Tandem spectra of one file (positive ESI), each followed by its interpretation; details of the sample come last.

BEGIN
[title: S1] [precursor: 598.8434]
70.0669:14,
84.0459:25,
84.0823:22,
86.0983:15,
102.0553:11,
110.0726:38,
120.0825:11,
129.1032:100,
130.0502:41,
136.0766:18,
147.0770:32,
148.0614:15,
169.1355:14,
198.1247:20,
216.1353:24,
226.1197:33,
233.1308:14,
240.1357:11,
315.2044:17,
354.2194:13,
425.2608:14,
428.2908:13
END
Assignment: Small ions: 130.0502 C5H8NO3+, 102.0553 C4H8NO2+. RT 3.3 min.

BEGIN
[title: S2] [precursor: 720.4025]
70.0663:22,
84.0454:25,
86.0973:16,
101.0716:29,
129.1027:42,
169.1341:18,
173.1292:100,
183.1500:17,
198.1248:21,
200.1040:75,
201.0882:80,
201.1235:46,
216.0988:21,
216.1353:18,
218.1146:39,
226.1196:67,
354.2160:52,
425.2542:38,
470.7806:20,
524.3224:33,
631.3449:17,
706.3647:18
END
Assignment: Small ions: 169.1341 C9H17N2O+, 101.0716 C4H9N2O+. RT 3.4 min.

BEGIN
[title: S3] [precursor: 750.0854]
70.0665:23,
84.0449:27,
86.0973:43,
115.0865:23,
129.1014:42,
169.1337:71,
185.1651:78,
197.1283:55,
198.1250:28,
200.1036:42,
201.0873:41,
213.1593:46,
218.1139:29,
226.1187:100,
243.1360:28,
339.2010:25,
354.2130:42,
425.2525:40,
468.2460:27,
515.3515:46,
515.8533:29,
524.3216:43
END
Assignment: Small ions: 169.1337 C9H17N2O+, 115.0865 C5H11N2O+, 84.0449 C4H6NO+. Possible markers: 84.0449 (glutamate or glutamine fragment). RT 3.5 min.

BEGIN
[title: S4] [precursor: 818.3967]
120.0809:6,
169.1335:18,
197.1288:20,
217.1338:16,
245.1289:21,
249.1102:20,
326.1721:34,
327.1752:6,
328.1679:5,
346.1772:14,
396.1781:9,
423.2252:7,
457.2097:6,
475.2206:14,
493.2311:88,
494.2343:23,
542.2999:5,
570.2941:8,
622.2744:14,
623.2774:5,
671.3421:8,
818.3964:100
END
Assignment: C38H56N7O13+; most likely C38H55N7O13 as [M+H]+. No structure assigned. (p = 0.81). RT 3.2 min.
Chance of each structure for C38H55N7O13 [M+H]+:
  CC(C)C(NC(=O)C1CCCN1)C(=O)NC(CCC(=O)O)C(=O)N1CCCC1C(=O)NC(Cc1ccccc1)C(=O)NC(C(=O)NC(CCC(=O)O)C(=O)O)C(C)O (in silico), p=18%
  other, p=82%

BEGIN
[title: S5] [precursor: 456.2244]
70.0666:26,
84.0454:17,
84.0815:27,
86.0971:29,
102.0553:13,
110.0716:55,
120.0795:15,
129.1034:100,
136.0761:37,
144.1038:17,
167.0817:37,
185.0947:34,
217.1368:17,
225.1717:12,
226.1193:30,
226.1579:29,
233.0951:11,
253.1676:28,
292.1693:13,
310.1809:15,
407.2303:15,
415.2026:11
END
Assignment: Small ions: 136.0761 C8H10NO+, 86.0971 C5H12N+, 84.0815 C5H10N+. Possible markers: 136.0761 (tyrosine immonium), 86.0971 (leucine or isoleucine immonium), 84.0815 (lysine or pipecolate immonium). RT 3.4 min.

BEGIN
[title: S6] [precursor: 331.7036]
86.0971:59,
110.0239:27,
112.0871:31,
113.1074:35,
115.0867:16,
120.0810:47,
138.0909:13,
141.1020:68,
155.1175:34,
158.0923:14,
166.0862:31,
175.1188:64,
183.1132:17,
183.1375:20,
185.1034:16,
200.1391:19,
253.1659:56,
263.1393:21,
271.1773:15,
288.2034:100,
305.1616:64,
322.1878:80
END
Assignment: Small ions: 113.1074 C6H13N2+, 110.0239 C5H4NO2+, 86.0971 C5H12N+. Possible markers: 86.0971 (leucine or isoleucine immonium). RT 3.5 min.

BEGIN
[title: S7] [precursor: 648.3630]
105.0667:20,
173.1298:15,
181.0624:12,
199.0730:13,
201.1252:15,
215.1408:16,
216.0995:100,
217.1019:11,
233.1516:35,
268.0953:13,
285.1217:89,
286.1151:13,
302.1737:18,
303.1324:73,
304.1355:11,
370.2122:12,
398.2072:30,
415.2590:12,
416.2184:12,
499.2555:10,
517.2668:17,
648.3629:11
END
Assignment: Ranked ion formulas (unconfirmed): C33H56NNaO8P+, score 0.13. RT 3.2 min.

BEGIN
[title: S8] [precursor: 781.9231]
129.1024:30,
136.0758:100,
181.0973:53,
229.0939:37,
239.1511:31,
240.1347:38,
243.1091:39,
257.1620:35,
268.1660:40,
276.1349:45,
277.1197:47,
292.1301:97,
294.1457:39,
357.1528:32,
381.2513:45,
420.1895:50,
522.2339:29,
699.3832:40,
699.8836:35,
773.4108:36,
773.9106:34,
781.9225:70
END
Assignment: Small ions: 136.0758 C8H10NO+. Possible markers: 136.0758 (tyrosine immonium). RT 3.4 min.

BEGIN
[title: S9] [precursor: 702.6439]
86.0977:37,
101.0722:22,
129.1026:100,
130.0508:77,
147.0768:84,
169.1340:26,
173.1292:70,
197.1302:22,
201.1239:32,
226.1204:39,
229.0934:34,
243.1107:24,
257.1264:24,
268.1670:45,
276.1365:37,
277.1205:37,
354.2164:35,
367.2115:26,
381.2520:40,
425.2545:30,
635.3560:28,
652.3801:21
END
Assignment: Small ions: 169.1340 C9H17N2O+. RT 3.4 min.

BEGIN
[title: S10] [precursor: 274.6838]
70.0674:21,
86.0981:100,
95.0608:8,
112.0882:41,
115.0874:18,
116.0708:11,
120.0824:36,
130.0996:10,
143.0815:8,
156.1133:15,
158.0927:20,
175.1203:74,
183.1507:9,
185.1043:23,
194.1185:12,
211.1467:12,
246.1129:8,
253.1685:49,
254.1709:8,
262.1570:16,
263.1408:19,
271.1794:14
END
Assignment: No confident match or formula. RT 3.3 min.

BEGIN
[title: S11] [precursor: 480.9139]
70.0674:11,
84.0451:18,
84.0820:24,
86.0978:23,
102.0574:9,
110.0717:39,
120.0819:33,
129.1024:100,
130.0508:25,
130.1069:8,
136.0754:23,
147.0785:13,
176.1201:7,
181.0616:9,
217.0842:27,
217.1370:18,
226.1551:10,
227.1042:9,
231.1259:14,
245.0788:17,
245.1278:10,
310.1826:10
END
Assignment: Small ions: 84.0451 C4H6NO+. Possible markers: 84.0451 (glutamate or glutamine fragment). RT 3.2 min.

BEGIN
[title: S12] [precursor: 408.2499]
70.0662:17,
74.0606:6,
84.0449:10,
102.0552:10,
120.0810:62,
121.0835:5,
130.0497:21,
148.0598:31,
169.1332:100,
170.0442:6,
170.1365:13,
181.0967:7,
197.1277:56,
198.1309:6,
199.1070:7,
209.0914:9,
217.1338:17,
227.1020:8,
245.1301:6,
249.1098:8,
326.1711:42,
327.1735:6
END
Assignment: [M+H]+ of C21H33N3O5; a weak lead is Ile-Ile-Tyr, CCC(C)C(N)C(=O)NC(C(=O)NC(Cc1ccc(O)cc1)C(=O)O)C(C)CC or something close to it. This scan alone may not settle the call. (p = 0.51). RT 3.2 min.
Chance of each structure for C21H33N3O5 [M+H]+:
  Ile-Ile-Tyr, CCC(C)C(N)C(=O)NC(C(=O)NC(Cc1ccc(O)cc1)C(=O)O)C(C)CC, p=11%
  Ile-Leu-Tyr, CCC(C)C(N)C(=O)NC(CC(C)C)C(=O)NC(Cc1ccc(O)cc1)C(=O)O, p=7%
  Leu-Leu-Tyr, CC(C)CC(N)C(=O)NC(CC(C)C)C(=O)NC(Cc1ccc(O)cc1)C(=O)O, p=5%
  Leu-Ile-Tyr, CCC(C)C(NC(=O)C(N)CC(C)C)C(=O)NC(Cc1ccc(O)cc1)C(=O)O, p=5%
  other, p=72%

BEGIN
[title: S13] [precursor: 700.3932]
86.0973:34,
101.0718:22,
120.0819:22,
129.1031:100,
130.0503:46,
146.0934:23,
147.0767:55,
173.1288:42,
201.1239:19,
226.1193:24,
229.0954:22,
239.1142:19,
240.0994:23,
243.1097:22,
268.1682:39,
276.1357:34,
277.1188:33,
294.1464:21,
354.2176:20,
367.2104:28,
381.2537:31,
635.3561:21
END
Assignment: Small ions: 130.0503 C5H8NO3+. RT 3.4 min.

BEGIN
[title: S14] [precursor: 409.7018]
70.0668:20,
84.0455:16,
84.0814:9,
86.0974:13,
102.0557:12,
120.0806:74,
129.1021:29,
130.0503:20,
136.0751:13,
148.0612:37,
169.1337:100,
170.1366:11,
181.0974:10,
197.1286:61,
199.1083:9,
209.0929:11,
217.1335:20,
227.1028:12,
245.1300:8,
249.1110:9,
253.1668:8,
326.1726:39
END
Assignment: Small ions: 169.1337 C9H17N2O+, 130.0503 C5H8NO3+, 84.0814 C5H10N+. RT 3.2 min.

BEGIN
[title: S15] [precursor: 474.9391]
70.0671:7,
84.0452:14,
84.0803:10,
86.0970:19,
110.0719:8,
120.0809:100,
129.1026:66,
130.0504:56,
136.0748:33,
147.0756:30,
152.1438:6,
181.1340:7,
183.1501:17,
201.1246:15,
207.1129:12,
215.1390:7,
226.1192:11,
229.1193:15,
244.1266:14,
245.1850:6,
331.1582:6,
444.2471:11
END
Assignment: Small ions: 147.0756 C5H11N2O3+, 130.0504 C5H8NO3+, 86.0970 C5H12N+. Possible markers: 86.0970 (leucine or isoleucine immonium). RT 3.5 min.

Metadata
Source: Mus musculus
Mass spectrometer: impact
Preparation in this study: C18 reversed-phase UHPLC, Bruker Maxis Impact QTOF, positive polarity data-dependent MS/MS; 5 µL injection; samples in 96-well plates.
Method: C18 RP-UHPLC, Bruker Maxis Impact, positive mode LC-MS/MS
